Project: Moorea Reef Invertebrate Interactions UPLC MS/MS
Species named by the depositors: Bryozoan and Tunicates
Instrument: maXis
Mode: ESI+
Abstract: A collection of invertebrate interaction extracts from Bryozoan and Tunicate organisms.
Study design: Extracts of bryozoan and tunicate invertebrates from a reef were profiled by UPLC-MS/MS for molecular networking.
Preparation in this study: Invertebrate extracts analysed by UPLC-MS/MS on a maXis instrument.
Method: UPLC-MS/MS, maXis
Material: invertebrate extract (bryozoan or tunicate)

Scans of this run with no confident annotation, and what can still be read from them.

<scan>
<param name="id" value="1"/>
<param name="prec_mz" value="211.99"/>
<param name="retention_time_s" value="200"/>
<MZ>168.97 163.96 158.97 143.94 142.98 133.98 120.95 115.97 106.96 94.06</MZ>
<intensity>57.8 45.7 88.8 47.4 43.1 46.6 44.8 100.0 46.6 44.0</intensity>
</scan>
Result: Likely inorganic or metal-containing ion.

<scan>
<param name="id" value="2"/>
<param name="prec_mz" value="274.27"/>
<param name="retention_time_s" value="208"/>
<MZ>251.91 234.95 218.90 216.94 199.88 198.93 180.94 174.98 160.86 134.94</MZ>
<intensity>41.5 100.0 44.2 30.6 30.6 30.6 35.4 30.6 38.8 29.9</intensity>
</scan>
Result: Ion formula probably C16H36NO2+. A better scan would help confirm this.

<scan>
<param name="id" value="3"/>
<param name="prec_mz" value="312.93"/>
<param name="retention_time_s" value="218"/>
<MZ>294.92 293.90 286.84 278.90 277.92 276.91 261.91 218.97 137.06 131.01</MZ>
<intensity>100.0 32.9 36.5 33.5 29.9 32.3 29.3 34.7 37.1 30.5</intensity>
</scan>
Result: Likely inorganic or metal-containing ion.

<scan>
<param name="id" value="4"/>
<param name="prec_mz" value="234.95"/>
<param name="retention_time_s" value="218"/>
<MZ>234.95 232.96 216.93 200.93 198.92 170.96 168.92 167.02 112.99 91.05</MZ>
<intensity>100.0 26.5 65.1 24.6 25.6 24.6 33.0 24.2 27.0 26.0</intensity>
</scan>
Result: Likely inorganic or metal-containing ion.

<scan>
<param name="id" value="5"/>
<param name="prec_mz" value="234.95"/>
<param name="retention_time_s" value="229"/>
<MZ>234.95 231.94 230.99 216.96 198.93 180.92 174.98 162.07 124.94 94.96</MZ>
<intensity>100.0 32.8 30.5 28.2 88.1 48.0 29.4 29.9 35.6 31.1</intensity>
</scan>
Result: Likely inorganic or metal-containing ion.

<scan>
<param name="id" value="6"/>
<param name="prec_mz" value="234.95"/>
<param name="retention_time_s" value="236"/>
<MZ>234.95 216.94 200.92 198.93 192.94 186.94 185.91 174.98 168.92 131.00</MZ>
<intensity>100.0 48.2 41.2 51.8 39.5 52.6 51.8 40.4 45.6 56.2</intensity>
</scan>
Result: Likely inorganic or metal-containing ion.

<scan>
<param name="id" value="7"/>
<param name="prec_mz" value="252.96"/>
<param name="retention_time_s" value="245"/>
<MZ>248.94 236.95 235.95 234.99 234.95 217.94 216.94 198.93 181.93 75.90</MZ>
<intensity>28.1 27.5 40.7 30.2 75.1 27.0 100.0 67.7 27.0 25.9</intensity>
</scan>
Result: Likely inorganic or metal-containing ion.

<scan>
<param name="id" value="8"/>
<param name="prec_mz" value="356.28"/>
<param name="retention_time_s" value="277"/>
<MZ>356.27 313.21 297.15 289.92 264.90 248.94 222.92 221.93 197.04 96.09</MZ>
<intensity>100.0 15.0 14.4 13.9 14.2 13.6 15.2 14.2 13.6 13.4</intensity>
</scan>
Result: Ion formula probably C18H39NNaO4+. This ion alone may not settle the call.

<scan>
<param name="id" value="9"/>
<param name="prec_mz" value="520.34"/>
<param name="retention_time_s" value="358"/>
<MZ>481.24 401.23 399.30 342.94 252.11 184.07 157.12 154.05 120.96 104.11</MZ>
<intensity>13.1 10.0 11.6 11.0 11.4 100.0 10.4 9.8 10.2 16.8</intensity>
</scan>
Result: Tentatively the lipid LPC 18:2 (C26H50NO7P, [M+H]+).

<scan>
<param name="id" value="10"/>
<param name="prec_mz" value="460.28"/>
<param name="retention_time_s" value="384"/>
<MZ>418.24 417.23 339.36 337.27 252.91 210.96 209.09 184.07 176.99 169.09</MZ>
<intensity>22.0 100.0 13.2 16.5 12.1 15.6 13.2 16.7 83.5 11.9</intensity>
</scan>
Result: Ion formula probably C21H44NNaO6P+. A better scan would help confirm this.

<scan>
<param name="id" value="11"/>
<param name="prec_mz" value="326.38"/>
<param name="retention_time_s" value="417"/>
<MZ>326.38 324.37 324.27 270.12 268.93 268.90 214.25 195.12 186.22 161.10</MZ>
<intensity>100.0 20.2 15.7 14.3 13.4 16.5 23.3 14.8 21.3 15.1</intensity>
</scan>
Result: Ion formula probably C22H48N+. A better scan would help confirm this.

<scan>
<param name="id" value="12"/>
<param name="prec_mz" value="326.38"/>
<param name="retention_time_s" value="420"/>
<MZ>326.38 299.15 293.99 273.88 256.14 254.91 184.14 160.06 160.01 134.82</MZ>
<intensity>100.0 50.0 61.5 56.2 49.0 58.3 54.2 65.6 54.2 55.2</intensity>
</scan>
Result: Ion formula probably C22H48N+. A better scan would help confirm this.

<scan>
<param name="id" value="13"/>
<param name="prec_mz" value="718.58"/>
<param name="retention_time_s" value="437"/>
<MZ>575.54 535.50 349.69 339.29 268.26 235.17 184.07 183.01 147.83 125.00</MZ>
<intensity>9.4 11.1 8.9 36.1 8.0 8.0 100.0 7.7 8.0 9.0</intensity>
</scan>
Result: Tentatively the lipid PC O-32:1 (C40H80NO7P, [M+H]+).

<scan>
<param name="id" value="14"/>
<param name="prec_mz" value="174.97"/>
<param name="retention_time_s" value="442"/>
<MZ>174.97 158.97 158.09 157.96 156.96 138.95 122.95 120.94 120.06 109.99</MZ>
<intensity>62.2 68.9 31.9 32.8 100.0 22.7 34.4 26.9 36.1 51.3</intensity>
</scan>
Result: Likely inorganic or metal-containing ion.

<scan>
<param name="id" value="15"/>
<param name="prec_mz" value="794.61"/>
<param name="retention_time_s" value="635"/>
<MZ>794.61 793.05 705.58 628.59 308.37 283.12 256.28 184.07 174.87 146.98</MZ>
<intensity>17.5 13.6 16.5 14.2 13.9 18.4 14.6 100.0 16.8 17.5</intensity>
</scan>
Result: Ion formula probably C46H85NO7P+.
